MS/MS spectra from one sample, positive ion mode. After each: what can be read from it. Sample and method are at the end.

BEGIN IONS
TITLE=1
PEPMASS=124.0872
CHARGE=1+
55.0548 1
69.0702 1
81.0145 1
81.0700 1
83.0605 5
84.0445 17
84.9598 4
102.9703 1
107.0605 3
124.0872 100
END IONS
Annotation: Best ion formula, uncertain: C6H10N3+. Observed at 366 s.

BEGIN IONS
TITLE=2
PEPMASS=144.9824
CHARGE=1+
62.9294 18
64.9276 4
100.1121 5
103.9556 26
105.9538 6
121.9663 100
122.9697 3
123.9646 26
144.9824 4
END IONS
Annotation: Reads as inorganic or metal-containing ion. Observed at 382 s.

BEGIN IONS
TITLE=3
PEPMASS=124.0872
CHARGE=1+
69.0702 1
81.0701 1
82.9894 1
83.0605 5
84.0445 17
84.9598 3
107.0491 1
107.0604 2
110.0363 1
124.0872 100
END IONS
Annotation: Best ion formula, uncertain: C6H10N3+. Observed at 380 s.

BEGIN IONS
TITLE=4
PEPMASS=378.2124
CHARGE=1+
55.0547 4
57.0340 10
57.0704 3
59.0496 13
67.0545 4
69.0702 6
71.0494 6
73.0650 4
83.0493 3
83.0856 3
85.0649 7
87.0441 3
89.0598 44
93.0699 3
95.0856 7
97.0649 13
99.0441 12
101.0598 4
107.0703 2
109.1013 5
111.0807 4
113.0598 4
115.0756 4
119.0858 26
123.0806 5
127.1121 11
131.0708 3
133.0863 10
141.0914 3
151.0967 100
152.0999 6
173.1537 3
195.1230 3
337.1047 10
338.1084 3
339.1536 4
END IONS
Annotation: Best ion formula, uncertain: C17H32NO8+. Observed at 361 s.
Assigned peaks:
55.0547 C4H7+
57.0340 C3H5O+
59.0496 C3H7O+
67.0545 C5H7+
69.0702 C5H9+
71.0494 C4H7O+
85.0649 C5H9O+
89.0598 C4H9O2+
95.0856 C7H11+
97.0649 C6H9O+
99.0441 C5H7O2+
101.0598 C5H9O2+
109.1013 C8H13+
115.0756 C6H11O2+
119.0858 C9H11+
123.0806 C8H11O+
127.1121 C8H15O+
133.0863 C6H13O3+
151.0967 C6H15O4+

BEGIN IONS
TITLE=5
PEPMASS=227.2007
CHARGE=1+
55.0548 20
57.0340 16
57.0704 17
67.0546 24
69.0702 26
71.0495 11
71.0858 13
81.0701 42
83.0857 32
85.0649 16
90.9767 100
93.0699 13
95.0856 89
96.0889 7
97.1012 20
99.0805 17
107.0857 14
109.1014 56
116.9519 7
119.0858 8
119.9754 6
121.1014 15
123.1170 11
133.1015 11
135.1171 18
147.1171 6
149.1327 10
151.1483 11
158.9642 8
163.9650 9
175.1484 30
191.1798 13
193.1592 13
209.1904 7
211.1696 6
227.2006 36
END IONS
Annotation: Likely formula C14H26O2 ([M+H]+, ion C14H27O2+). Observed at 373 s.
Assigned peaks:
55.0548 C4H7+
57.0340 C3H5O+
57.0704 C4H9+
67.0546 C5H7+
69.0702 C5H9+
71.0495 C4H7O+
71.0858 C5H11+
81.0701 C6H9+
83.0857 C6H11+
85.0649 C5H9O+
93.0699 C7H9+
95.0856 C7H11+
97.1012 C7H13+
99.0805 C6H11O+
107.0857 C8H11+
109.1014 C8H13+
119.0858 C9H11+
121.1014 C9H13+
123.1170 C9H15+
147.1171 C11H15+ loss of C3H12O2
149.1327 C11H17+ loss of C3H10O2
151.1483 C11H19+ loss of C3H8O2
175.1484 C13H19+ loss of CH8O2
191.1798 C14H23+ loss of 2 H2O
193.1592 C13H21O+ loss of CH6O
209.1904 C14H25O+ loss of H2O
211.1696 C13H23O2+ loss of CH4
227.2006 C14H27O2+ (precursor)

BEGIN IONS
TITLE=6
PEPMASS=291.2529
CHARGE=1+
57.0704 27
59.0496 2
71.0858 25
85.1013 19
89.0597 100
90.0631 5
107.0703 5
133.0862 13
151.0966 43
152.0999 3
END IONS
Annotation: [M+H]+ of C16H34O4; a weak lead is 2-[2-(2-decoxyethoxy)ethoxy]ethanol, CCCCCCCCCCOCCOCCOCCO or something close to it. Observed at 382 s.
Assigned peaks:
57.0704 C4H9+
71.0858 C5H11+
85.1013 C6H13+
107.0703 C4H11O3+
151.0966 C6H15O4+
Structure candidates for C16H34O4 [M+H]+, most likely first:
54% 2-[2-(2-decoxyethoxy)ethoxy]ethanol, CCCCCCCCCCOCCOCCOCCO
4% 2-[2-(2-decan-2-yloxyethoxy)ethoxy]ethanol, CCCCCCCCC(C)OCCOCCOCCO
42% other

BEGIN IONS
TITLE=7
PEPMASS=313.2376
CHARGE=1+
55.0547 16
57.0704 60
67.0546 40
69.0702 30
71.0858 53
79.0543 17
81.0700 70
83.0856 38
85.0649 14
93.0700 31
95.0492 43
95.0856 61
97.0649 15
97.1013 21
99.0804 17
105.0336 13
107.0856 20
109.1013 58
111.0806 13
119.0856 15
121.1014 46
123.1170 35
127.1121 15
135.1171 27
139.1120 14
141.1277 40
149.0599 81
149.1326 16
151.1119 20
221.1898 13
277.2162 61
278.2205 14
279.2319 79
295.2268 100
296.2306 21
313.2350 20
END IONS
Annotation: Likely the lipid FA 18:2;O2 (C18H32O4, [M+H]+). Observed at 368 s.
Assigned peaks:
55.0547 C4H7+
57.0704 C4H9+
67.0546 C5H7+
69.0702 C5H9+
71.0858 C5H11+
79.0543 C6H7+
81.0700 C6H9+
83.0856 C6H11+
85.0649 C5H9O+
93.0700 C7H9+
95.0492 C6H7O+
95.0856 C7H11+
97.0649 C6H9O+
97.1013 C7H13+
99.0804 C6H11O+
105.0336 C7H5O+
107.0856 C8H11+
109.1013 C8H13+
111.0806 C7H11O+
119.0856 C9H11+
121.1014 C9H13+
123.1170 C9H15+
127.1121 C8H15O+
135.1171 C10H15+
139.1120 C9H15O+
141.1277 C9H17O+
149.0599 C9H9O2+
149.1326 C11H17+
151.1119 C10H15O+
221.1898 C15H25O+ loss of C3H8O3
277.2162 C18H29O2+ loss of 2 H2O
295.2268 C18H31O3+ loss of H2O
313.2350 C18H33O4+ (precursor)

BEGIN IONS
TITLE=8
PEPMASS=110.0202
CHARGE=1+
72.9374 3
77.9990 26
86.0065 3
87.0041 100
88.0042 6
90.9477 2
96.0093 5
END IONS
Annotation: Reads as magnesium adduct ion (MgC2H4N3O+). This scan alone may not settle the call. Observed at 376 s.

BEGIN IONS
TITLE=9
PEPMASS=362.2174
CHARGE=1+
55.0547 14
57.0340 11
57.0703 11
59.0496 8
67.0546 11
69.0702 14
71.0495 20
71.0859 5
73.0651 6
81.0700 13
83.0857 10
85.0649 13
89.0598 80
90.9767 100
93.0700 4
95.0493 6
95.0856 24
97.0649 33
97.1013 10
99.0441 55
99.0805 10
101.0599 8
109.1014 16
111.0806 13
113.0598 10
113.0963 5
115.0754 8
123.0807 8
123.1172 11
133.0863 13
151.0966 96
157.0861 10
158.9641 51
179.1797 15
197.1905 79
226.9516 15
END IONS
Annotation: Likely formula C17H28O7 ([M+NH4]+, ion C17H32NO7+). Observed at 353 s.
Assigned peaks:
55.0547 C4H7+
57.0340 C3H5O+
57.0703 C4H9+
59.0496 C3H7O+
67.0546 C5H7+
69.0702 C5H9+
71.0495 C4H7O+
71.0859 C5H11+
73.0651 C4H9O+
81.0700 C6H9+
83.0857 C6H11+
85.0649 C5H9O+
89.0598 C4H9O2+
93.0700 C7H9+
95.0493 C6H7O+
95.0856 C7H11+
97.0649 C6H9O+
97.1013 C7H13+
99.0441 C5H7O2+
99.0805 C6H11O+
101.0599 C5H9O2+
109.1014 C8H13+
111.0806 C7H11O+
113.0598 C6H9O2+
113.0963 C7H13O+
115.0754 C6H11O2+
123.0807 C8H11O+
123.1172 C9H15+
133.0863 C6H13O3+
151.0966 C6H15O4+
157.0861 C8H13O3+
179.1797 C13H23+
197.1905 C13H25O+

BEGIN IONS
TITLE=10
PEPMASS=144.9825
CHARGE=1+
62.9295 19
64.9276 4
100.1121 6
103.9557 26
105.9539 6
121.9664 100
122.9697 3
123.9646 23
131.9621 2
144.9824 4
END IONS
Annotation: Reads as inorganic or metal-containing ion. Observed at 368 s.

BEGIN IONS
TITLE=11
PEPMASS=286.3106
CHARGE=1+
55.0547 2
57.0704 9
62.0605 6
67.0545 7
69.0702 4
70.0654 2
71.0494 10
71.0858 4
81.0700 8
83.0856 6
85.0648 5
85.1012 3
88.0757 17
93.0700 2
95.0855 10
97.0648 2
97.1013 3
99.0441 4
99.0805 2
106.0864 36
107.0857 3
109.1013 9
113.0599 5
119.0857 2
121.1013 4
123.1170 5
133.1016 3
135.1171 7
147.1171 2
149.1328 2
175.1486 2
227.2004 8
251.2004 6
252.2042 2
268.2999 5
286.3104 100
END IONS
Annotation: Best ion formula, uncertain: C18H40NO+. This spectrum alone may not be enough to confirm it. Observed at 349 s.
Assigned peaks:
55.0547 C4H7+
57.0704 C4H9+
62.0605 C2H8NO+
67.0545 C5H7+
69.0702 C5H9+
70.0654 C4H8N+
71.0494 C4H7O+
71.0858 C5H11+
81.0700 C6H9+
83.0856 C6H11+
85.0648 C5H9O+
85.1012 C6H13+
88.0757 C4H10NO+
95.0855 C7H11+
97.1013 C7H13+
99.0805 C6H11O+
109.1013 C8H13+
123.1170 C9H15+
268.2999 C18H38N+ loss of H2O
286.3104 C18H40NO+ (precursor)
Structure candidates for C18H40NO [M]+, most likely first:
13% CCCCCCCC[N+](C)(C)CCCCCCCCO (in silico)
87% other

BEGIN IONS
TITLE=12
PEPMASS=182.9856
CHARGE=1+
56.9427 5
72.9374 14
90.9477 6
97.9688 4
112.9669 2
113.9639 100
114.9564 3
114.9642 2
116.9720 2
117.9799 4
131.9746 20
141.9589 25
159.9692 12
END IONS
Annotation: Reads as inorganic or metal-containing ion. Observed at 376 s.

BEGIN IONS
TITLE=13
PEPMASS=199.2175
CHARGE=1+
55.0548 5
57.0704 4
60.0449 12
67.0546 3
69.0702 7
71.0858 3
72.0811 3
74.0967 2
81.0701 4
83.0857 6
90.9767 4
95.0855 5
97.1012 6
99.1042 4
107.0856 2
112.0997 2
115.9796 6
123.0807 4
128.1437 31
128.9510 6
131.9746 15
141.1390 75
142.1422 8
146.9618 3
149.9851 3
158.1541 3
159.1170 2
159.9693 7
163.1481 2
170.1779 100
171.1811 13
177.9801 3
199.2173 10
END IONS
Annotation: Low-mass fragments fit 141.1390 C8H17N2+, 128.1437 C8H18N+, 97.1012 C7H13+, 83.0857 C6H11+, 69.0702 C5H9+, 55.0548 C4H7+. Observed at 379 s.

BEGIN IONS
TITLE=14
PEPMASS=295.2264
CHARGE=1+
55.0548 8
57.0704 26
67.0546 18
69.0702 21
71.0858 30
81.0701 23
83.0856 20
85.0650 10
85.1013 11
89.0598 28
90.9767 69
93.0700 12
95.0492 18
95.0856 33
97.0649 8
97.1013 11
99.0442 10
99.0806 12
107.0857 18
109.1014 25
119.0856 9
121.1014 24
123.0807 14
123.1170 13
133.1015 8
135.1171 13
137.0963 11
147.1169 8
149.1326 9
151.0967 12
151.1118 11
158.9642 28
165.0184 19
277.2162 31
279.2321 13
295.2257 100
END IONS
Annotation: Likely formula C18H30O3 ([M+H]+, ion C18H31O3+). Observed at 367 s.
Assigned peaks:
55.0548 C4H7+
57.0704 C4H9+
67.0546 C5H7+
69.0702 C5H9+
71.0858 C5H11+
81.0701 C6H9+
83.0856 C6H11+
85.0650 C5H9O+
85.1013 C6H13+
93.0700 C7H9+
95.0492 C6H7O+
95.0856 C7H11+
97.0649 C6H9O+
97.1013 C7H13+
99.0442 C5H7O2+
99.0806 C6H11O+
107.0857 C8H11+
109.1014 C8H13+
119.0856 C9H11+
121.1014 C9H13+
123.0807 C8H11O+
123.1170 C9H15+
133.1015 C10H13+
135.1171 C10H15+
137.0963 C9H13O+
147.1169 C11H15+
149.1326 C11H17+
151.1118 C10H15O+
277.2162 C18H29O2+ loss of H2O
295.2257 C18H31O3+ (precursor)

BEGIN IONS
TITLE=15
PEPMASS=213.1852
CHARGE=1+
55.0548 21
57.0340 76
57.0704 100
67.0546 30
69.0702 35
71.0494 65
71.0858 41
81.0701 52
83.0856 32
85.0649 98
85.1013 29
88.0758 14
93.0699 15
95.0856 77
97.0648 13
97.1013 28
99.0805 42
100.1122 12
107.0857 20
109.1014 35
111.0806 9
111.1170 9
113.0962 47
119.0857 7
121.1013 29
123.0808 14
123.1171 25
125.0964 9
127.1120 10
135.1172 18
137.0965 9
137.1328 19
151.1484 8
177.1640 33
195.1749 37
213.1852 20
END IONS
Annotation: Likely formula C13H24O2 ([M+H]+, ion C13H25O2+). Observed at 357 s.
Assigned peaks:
55.0548 C4H7+
57.0340 C3H5O+
57.0704 C4H9+
67.0546 C5H7+
69.0702 C5H9+
71.0494 C4H7O+
71.0858 C5H11+
81.0701 C6H9+
83.0856 C6H11+
85.0649 C5H9O+
85.1013 C6H13+
93.0699 C7H9+
95.0856 C7H11+
97.0648 C6H9O+
97.1013 C7H13+
99.0805 C6H11O+
107.0857 C8H11+
109.1014 C8H13+
111.0806 C7H11O+
111.1170 C8H15+
113.0962 C7H13O+
123.1171 C9H15+ loss of C4H10O2
125.0964 C8H13O+ loss of C5H12O
127.1120 C8H15O+ loss of C5H10O
135.1172 C10H15+ loss of C3H10O2
137.1328 C10H17+ loss of C3H8O2
151.1484 C11H19+ loss of C2H6O2
177.1640 C13H21+ loss of 2 H2O
195.1749 C13H23O+ loss of H2O
213.1852 C13H25O2+ (precursor)
Structure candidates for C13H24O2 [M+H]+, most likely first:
7% CCCCC(=O)CCCCCCC(C)=O (in silico)
93% other

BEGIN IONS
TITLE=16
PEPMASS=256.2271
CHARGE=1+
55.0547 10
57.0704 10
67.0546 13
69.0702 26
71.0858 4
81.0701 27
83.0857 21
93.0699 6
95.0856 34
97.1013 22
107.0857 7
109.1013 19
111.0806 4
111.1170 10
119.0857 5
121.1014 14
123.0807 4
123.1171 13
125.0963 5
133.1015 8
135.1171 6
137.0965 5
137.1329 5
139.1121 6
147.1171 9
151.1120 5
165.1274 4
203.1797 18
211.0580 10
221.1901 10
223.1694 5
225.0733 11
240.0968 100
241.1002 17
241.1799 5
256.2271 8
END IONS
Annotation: Likely formula C15H26O2 ([M+NH4]+, ion C15H30NO2+). Observed at 357 s.
Assigned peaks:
55.0547 C4H7+
57.0704 C4H9+
67.0546 C5H7+
69.0702 C5H9+
71.0858 C5H11+
81.0701 C6H9+
83.0857 C6H11+
93.0699 C7H9+
95.0856 C7H11+
97.1013 C7H13+
107.0857 C8H11+
109.1013 C8H13+
111.0806 C7H11O+
111.1170 C8H15+
119.0857 C9H11+
121.1014 C9H13+
123.1171 C9H15+
125.0963 C8H13O+
133.1015 C10H13+
135.1171 C10H15+
137.0965 C9H13O+
137.1329 C10H17+
139.1121 C9H15O+
203.1797 C15H23+ loss of 2 H2O + NH3
221.1901 C15H25O+ loss of H2O + NH3
256.2271 C15H30NO2+ (precursor)

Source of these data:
Mass spectrometer: Q Exactive
Study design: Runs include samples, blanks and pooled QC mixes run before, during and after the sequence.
Run type: blank
Project: Laboratory UC Berkeley Metabolomics
